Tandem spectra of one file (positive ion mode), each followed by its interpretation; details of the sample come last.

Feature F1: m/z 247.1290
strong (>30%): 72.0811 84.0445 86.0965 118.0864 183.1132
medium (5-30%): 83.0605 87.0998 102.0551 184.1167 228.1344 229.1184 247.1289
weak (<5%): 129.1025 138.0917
C10H19N2O5+; most likely C10H18N2O5 as [M+H]+. No structure assigned. Likely class: Carboxylic acids and derivatives. RT = 0.3 min.
Candidates for C10H18N2O5 [M+H]+, with the chance of each: Ile-Asp, CCC(C)C(N)C(=O)NC(CC(=O)O)C(=O)O: 0.13; Leu-Asp, CC(C)CC(N)C(=O)NC(CC(=O)O)C(=O)O: 0.11; Asp-Ile, CCC(C)C(NC(=O)C(N)CC(=O)O)C(=O)O: 0.07; other: 0.69
Fragment ions: 72.0811 = C4H10N+; 83.0605 = C4H7N2+; 84.0445 = C4H6NO+; 86.0965 = C5H12N+; 102.0551 = C4H8NO2+; 118.0864 = C5H12NO2+; 129.1025 = C6H13N2O+; 138.0917 = C8H12NO+; 183.1132 = C9H15N2O2+ (loss of CH2O2 + H2O); 229.1184 = C10H17N2O4+ (loss of H2O); 247.1289 = C10H19N2O5+ (precursor)

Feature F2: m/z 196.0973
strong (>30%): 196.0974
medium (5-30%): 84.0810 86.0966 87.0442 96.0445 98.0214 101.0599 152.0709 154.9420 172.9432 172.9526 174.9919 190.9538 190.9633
C10H14NO3+; most likely C10H13NO3 as [M+H]+. No structure assigned. RT = 0.3 min.
Fragment ions: 84.0810 = C5H10N+; 87.0442 = C4H7O2+; 96.0445 = C5H6NO+; 101.0599 = C5H9O2+ (loss of C5H5NO); 152.0709 = C8H10NO2+ (loss of C2H4O); 196.0974 = C10H14NO3+ (precursor)

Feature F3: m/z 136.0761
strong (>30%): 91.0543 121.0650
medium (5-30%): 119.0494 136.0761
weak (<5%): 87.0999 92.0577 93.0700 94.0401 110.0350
The ion is C8H10NO+. Possibly formed in the source. RT = 0.3 min

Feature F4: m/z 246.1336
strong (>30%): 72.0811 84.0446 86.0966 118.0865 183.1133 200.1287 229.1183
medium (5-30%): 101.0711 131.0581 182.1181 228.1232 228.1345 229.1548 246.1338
The ion is C11H20NO5+. Likely class: Carboxylic acids and derivatives. RT = 0.4 min.
Fragment ions: 72.0811 = C4H10N+; 84.0446 = C4H6NO+; 86.0966 = C5H12N+; 118.0865 = C5H12NO2+; 182.1181 = C10H16NO2+ (loss of CH2O2 + H2O); 200.1287 = C10H18NO3+ (loss of CH2O2); 228.1232 = C11H18NO4+ (loss of H2O); 246.1338 = C11H20NO5+ (precursor)

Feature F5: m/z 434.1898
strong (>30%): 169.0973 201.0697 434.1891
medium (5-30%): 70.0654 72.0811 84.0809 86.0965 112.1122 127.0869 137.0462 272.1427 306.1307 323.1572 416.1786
C17H32N5O4S2+; most likely C17H31N5O4S2 as [M+H]+. No structure assigned. Likely class: Carboxylic acids and derivatives. RT = 0.4 min.
Fragment ions: 70.0654 = C4H8N+; 72.0811 = C4H10N+; 84.0809 = C5H10N+; 86.0965 = C5H12N+; 112.1122 = C7H14N+; 127.0869 = C6H11N2O+; 169.0973 = C8H13N2O2+; 272.1427 = C12H22N3O2S+; 306.1307 = C12H24N3O2S2+; 323.1572 = C12H27N4O2S2+; 416.1786 = C17H30N5O3S2+ (loss of H2O); 434.1891 = C17H32N5O4S2+ (precursor)

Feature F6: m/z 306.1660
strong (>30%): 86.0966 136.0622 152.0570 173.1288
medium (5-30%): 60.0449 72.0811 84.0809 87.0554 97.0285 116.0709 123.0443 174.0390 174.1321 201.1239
C12H24N3O6+; most likely C12H23N3O6 as [M+H]+. No structure assigned. RT = 0.4 min.
Fragment ions: 60.0449 = C2H6NO+; 72.0811 = C4H10N+; 84.0809 = C5H10N+; 86.0966 = C5H12N+; 87.0554 = C3H7N2O+; 97.0285 = C5H5O2+; 116.0709 = C5H10NO2+; 123.0443 = C7H7O2+; 173.1288 = C8H17N2O2+; 201.1239 = C9H17N2O3+

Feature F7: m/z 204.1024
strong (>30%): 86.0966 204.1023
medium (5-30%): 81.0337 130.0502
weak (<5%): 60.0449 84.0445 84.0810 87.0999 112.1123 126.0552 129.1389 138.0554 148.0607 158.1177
Tentative composition C12H14NO2+. RT = 0.4 min

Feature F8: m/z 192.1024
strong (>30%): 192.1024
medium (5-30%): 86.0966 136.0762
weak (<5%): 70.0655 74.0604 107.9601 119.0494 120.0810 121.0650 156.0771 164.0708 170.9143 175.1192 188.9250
Tentative composition C11H14NO2+. Possibly formed in the source. RT = 0.4 min.
Fragment ions: 70.0655 = C4H8N+; 74.0604 = C3H8NO+; 119.0494 = C8H7O+ (loss of C3H7NO); 120.0810 = C8H10N+ (loss of C3H4O2); 121.0650 = C8H9O+ (loss of C3H5NO); 136.0762 = C8H10NO+ (loss of C3H4O); 164.0708 = C9H10NO2+ (loss of C2H4); 192.1024 = C11H14NO2+ (precursor)

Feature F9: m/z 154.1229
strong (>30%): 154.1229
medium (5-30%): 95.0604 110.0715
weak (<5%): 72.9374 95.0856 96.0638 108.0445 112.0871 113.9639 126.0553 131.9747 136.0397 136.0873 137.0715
Tentative composition C9H16NO+. RT = 0.4 min

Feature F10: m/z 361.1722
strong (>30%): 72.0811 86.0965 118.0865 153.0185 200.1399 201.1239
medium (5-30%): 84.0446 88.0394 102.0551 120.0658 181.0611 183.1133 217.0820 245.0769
C14H25N4O7+; most likely C14H24N4O7 as [M+H]+. No structure assigned. RT = 0.4 min.
Candidates for C14H24N4O7 [M+H]+, with the chance of each: Glu-Val-Asn, CC(C)C(NC(=O)C(N)CCC(=O)O)C(=O)NC(CC(N)=O)C(=O)O: 0.09; Glu-Asn-Val, CC(C)C(NC(=O)C(CC(N)=O)NC(=O)C(N)CCC(=O)O)C(=O)O: 0.03; other: 0.88
Fragment ions: 72.0811 = C4H10N+; 84.0446 = C4H6NO+; 86.0965 = C5H12N+; 88.0394 = C3H6NO2+; 102.0551 = C4H8NO2+; 118.0865 = C5H12NO2+; 120.0658 = C4H10NO3+; 153.0185 = C7H5O4+; 181.0611 = C8H9N2O3+; 183.1133 = C9H15N2O2+; 200.1399 = C9H18N3O2+; 201.1239 = C9H17N2O3+; 217.0820 = C8H13N2O5+; 245.0769 = C9H13N2O6+

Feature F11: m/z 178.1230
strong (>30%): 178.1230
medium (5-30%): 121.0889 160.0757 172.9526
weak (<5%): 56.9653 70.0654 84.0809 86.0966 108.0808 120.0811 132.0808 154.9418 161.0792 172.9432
Tentative composition C11H16NO+. RT = 0.5 min

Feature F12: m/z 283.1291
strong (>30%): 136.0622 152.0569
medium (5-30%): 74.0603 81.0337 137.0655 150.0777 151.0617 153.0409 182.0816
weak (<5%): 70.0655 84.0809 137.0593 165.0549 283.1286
The ion is C13H19N2O5+. RT = 0.5 min

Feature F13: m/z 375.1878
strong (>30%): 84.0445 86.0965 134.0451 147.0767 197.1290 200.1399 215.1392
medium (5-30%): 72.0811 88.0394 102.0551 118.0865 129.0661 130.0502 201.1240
Tentatively Leu-Asp-Gln, CC(C)CC(N)C(=O)NC(CC(=O)O)C(=O)NC(CCC(N)=O)C(=O)O or a related isomer (C15H26N4O7, [M+H]+). RT = 0.5 min.
Fragment ions: 72.0811 = C4H10N+; 84.0445 = C4H6NO+; 86.0965 = C5H12N+; 88.0394 = C3H6NO2+; 102.0551 = C4H8NO2+; 118.0865 = C5H12NO2+; 129.0661 = C5H9N2O2+; 130.0502 = C5H8NO3+; 134.0451 = C4H8NO4+; 147.0767 = C5H11N2O3+; 197.1290 = C10H17N2O2+; 200.1399 = C9H18N3O2+; 201.1240 = C9H17N2O3+; 215.1392 = C10H19N2O3+

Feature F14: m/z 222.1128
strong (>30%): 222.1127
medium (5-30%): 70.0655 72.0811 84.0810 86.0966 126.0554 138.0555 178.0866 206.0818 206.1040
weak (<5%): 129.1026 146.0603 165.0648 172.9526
C12H16NO3+; most likely C12H15NO3 as [M+H]+. No structure assigned. RT = 0.5 min.
Fragment ions: 70.0655 = C4H8N+; 72.0811 = C4H10N+; 84.0810 = C5H10N+; 86.0966 = C5H12N+; 126.0554 = C6H8NO2+ (loss of C6H8O); 138.0555 = C7H8NO2+ (loss of C5H8O); 146.0603 = C9H8NO+ (loss of C3H8O2); 178.0866 = C10H12NO2+ (loss of C2H4O); 206.0818 = C11H12NO3+ (loss of CH4); 222.1127 = C12H16NO3+ (precursor)

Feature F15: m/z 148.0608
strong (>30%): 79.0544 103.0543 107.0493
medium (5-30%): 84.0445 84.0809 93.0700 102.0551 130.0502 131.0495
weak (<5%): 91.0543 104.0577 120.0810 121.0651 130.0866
The ion is C5H10NO4+. Much of the strong signal is not assigned to this ion. RT = 0.5 min

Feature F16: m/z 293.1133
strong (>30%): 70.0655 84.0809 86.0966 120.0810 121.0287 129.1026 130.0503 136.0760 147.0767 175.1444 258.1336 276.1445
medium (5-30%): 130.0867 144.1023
Tentative composition C14H17N2O5+. Likely class: Carboxylic acids and derivatives. RT = 0.5 min.
Fragment ions: 70.0655 = C4H8N+; 84.0809 = C5H10N+; 86.0966 = C5H12N+; 120.0810 = C8H10N+; 121.0287 = C7H5O2+; 129.1026 = C6H13N2O+; 130.0503 = C5H8NO3+; 130.0867 = C6H12NO2+; 136.0760 = C8H10NO+; 147.0767 = C5H11N2O3+

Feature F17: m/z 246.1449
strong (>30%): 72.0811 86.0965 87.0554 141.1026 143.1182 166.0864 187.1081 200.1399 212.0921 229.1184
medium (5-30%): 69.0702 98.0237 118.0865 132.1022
C10H20N3O4+; most likely C10H19N3O4 as [M+H]+. No structure assigned. Likely class: Carboxylic acids and derivatives. RT = 0.5 min.
Candidates for C10H19N3O4 [M+H]+, with the chance of each: Asparaginyl-Isoleucine, CCC(C)C(NC(=O)C(N)CC(N)=O)C(=O)O: 0.18; Asn-Leu, CC(C)CC(NC(=O)C(N)CC(N)=O)C(=O)O: 0.04; other: 0.78
Fragment ions: 69.0702 = C5H9+; 72.0811 = C4H10N+; 86.0965 = C5H12N+; 87.0554 = C3H7N2O+; 98.0237 = C4H4NO2+; 118.0865 = C5H12NO2+; 132.1022 = C6H14NO2+; 141.1026 = C7H13N2O+; 143.1182 = C7H15N2O+; 166.0864 = C9H12NO2+ (loss of CH8N2O2); 187.1081 = C8H15N2O3+ (loss of C2H5NO); 200.1399 = C9H18N3O2+ (loss of CH2O2); 229.1184 = C10H17N2O4+ (loss of NH3)

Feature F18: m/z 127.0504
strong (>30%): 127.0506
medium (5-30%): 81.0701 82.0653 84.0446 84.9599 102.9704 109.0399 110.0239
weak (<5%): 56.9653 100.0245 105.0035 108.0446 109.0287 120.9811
The ion is C5H7N2O2+. This scan alone may not settle the call. RT = 0.5 min

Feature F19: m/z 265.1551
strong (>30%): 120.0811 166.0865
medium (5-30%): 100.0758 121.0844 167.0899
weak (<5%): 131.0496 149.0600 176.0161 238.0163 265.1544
Tentatively 2-(5-aminopentanoylamino)-3-phenylpropanoic acid, NCCCCC(=O)NC(Cc1ccccc1)C(=O)O or a related isomer (C14H20N2O3, [M+H]+). Likely class: Carboxylic acids and derivatives. RT = 0.5 min.
Candidates for C14H20N2O3 [M+H]+, with the chance of each: 2-(5-aminopentanoylamino)-3-phenylpropanoic acid, NCCCCC(=O)NC(Cc1ccccc1)C(=O)O: 0.24; 2-(4-aminopentanoylamino)-3-phenylpropanoic acid, CC(N)CCC(=O)NC(Cc1ccccc1)C(=O)O: 0.11; 2-[(4-amino-2-methylbutanoyl)amino]-3-phenylpropanoic acid, CC(CCN)C(=O)NC(Cc1ccccc1)C(=O)O: 0.04; other: 0.61
Fragment ions: 100.0758 = C5H10NO+; 120.0811 = C8H10N+; 166.0865 = C9H12NO2+ (loss of C5H9NO); 265.1544 = C14H21N2O3+ (precursor)

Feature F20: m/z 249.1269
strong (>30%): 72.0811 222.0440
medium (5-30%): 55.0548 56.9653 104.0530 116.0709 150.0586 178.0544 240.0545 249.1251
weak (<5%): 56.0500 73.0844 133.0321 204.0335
Likely CSCCC(NC(=O)C(N)C(C)C)C(=O)O or a close isomer (C10H20N2O3S, [M+H]+). Likely class: Carboxylic acids and derivatives. RT = 0.5 min.
Candidates for C10H20N2O3S [M+H]+, with the chance of each: CSCCC(NC(=O)C(N)C(C)C)C(=O)O: 0.72; other: 0.28
Fragment ions: 55.0548 = C4H7+; 72.0811 = C4H10N+; 104.0530 = C4H10NS+; 116.0709 = C5H10NO2+; 133.0321 = C5H9O2S+; 150.0586 = C5H12NO2S+ (loss of C5H9NO); 178.0544 = C6H12NO3S+ (loss of C4H9N); 249.1251 = C10H21N2O3S+ (precursor)

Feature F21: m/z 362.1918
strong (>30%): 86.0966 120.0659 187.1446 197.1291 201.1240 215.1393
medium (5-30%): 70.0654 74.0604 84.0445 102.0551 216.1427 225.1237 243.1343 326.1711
Tentatively Leu-Thr-Glu, CC(C)CC(N)C(=O)NC(C(=O)NC(CCC(=O)O)C(=O)O)C(C)O or a related isomer (C15H27N3O7, [M+H]+). Likely class: Polypeptides. RT = 0.5 min.
Candidates for C15H27N3O7 [M+H]+, with the chance of each: Leu-Glu-Thr, CC(C)CC(N)C(=O)NC(CCC(=O)O)C(=O)NC(C(=O)O)C(C)O: 0.09; Ile-Glu-Thr, CCC(C)C(N)C(=O)NC(CCC(=O)O)C(=O)NC(C(=O)O)C(C)O: 0.05; Leu-Thr-Glu, CC(C)CC(N)C(=O)NC(C(=O)NC(CCC(=O)O)C(=O)O)C(C)O: 0.04; other: 0.82
Fragment ions: 70.0654 = C4H8N+; 74.0604 = C3H8NO+; 84.0445 = C4H6NO+; 86.0966 = C5H12N+; 102.0551 = C4H8NO2+; 120.0659 = C4H10NO3+; 187.1446 = C9H19N2O2+; 197.1291 = C10H17N2O2+; 201.1240 = C9H17N2O3+; 215.1393 = C10H19N2O3+; 225.1237 = C11H17N2O3+; 243.1343 = C11H19N2O4+; 326.1711 = C15H24N3O5+ (loss of 2 H2O)

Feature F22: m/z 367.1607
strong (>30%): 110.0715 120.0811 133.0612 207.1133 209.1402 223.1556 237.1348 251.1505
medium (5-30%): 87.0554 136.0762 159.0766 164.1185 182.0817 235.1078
Tentatively Ser-Phe-Asn, NC(=O)CC(NC(=O)C(Cc1ccccc1)NC(=O)C(N)CO)C(=O)O or a related isomer (C16H22N4O6, [M+H]+). Likely class: Polypeptides. RT = 0.5 min.
Candidates for C16H22N4O6 [M+H]+, with the chance of each: Ser-Phe-Asn, NC(=O)CC(NC(=O)C(Cc1ccccc1)NC(=O)C(N)CO)C(=O)O: 0.52; other: 0.48
Fragment ions: 87.0554 = C3H7N2O+; 110.0715 = C5H8N3+; 120.0811 = C8H10N+; 133.0612 = C4H9N2O3+; 136.0762 = C8H10NO+; 159.0766 = C6H11N2O3+; 164.1185 = C9H14N3+; 182.0817 = C9H12NO3+; 207.1133 = C11H15N2O2+; 209.1402 = C10H17N4O+; 223.1556 = C11H19N4O+; 235.1078 = C12H15N2O3+; 237.1348 = C11H17N4O2+; 251.1505 = C12H19N4O2+

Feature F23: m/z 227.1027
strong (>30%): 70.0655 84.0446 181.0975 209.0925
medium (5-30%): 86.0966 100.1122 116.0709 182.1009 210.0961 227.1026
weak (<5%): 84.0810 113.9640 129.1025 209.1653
Tentatively Cyclo(Pro-Glu), O=C(O)CCC1NC(=O)C2CCCN2C1=O or a related isomer (C10H14N2O4, [M+H]+). Likely class: Carboxylic acids and derivatives. RT = 0.6 min.
Candidates for C10H14N2O4 [M+H]+, with the chance of each: Cyclo(Pro-Glu), O=C(O)CCC1NC(=O)C2CCCN2C1=O: 0.61; CC(C(=O)O)N1CC(=O)N2CCCC2C1=O: 0.04; other: 0.35
Fragment ions: 70.0655 = C4H8N+; 84.0446 = C4H6NO+; 84.0810 = C5H10N+; 86.0966 = C5H12N+; 116.0709 = C5H10NO2+; 181.0975 = C9H13N2O2+ (loss of CH2O2); 209.0925 = C10H13N2O3+ (loss of H2O); 227.1026 = C10H15N2O4+ (precursor)

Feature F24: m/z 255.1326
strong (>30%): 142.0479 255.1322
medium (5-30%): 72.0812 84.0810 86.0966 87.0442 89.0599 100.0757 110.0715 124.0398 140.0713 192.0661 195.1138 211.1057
C10H20N2NaO4+; most likely C10H20N2O4 as [M+Na]+. No structure assigned. Likely class: Carboxylic acids and derivatives. This scan alone may not settle the call. RT = 0.6 min.
Fragment ions: 72.0812 = C4H10N+; 84.0810 = C5H10N+; 86.0966 = C5H12N+; 87.0442 = C4H7O2+; 89.0599 = C4H9O2+; 100.0757 = C5H10NO+; 124.0398 = C6H6NO2+; 140.0713 = C7H10NO2+; 142.0479 = C4H9NNaO3+; 195.1138 = C10H15N2O2+ (loss of H5NaO2); 211.1057 = C8H16N2NaO3+ (loss of C2H4O); 255.1322 = C10H20N2NaO4+ (precursor)

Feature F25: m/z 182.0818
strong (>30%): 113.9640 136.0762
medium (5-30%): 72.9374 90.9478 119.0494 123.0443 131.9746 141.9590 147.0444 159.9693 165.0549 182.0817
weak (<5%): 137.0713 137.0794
The ion is C9H12NO3+. Much of the strong signal is not assigned to this ion. RT = 0.6 min

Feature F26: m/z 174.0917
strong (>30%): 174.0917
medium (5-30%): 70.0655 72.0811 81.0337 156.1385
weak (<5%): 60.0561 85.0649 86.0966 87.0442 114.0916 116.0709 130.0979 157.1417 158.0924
Tentative composition C11H12NO+. This scan alone may not settle the call. RT = 0.6 min

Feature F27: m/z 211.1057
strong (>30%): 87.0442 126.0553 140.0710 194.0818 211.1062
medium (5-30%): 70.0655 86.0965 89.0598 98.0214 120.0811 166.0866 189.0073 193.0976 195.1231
C8H16N2NaO3+; most likely C8H16N2O3 as [M+Na]+. No structure assigned. Likely class: Carboxylic acids and derivatives. This scan alone may not settle the call. RT = 0.6 min.
Fragment ions: 70.0655 = C4H8N+; 86.0965 = C5H12N+; 87.0442 = C4H7O2+; 89.0598 = C4H9O2+; 98.0214 = C2H5NNaO2+; 120.0811 = C8H10N+ (loss of H6NNaO3); 126.0553 = C6H8NO2+ (loss of C2H8NNaO); 140.0710 = C7H10NO2+ (loss of CH6NNaO); 211.1062 = C8H16N2NaO3+ (precursor)

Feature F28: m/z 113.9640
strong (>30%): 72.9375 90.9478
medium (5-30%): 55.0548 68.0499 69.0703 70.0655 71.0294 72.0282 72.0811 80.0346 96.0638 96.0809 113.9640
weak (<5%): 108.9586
Probably not a sample metabolite as such: iron adduct ion, FeC2H4NO+. RT = 0.6 min

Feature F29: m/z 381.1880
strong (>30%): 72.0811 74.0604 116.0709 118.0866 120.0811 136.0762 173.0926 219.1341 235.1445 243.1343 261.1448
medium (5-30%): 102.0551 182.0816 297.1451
C15H29N2O9+; most likely C15H28N2O9 as [M+H]+. No structure assigned. This scan alone may not settle the call. RT = 0.6 min.
Fragment ions: 72.0811 = C4H10N+; 74.0604 = C3H8NO+; 102.0551 = C4H8NO2+; 116.0709 = C5H10NO2+; 118.0866 = C5H12NO2+; 120.0811 = C8H10N+; 136.0762 = C8H10NO+; 173.0926 = C7H13N2O3+; 182.0816 = C9H12NO3+; 219.1341 = C9H19N2O4+; 235.1445 = C13H19N2O2+; 243.1343 = C11H19N2O4+; 261.1448 = C11H21N2O5+; 297.1451 = C14H21N2O5+ (loss of CH8O4)

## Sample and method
Source: Homo sapiens
MS platform: Q Exactive
Preparation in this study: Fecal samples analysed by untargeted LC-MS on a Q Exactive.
Material: feces
Clinical group: inflammatory bowel disease
Title: IBD Stool Samples Metabolomics
Tags: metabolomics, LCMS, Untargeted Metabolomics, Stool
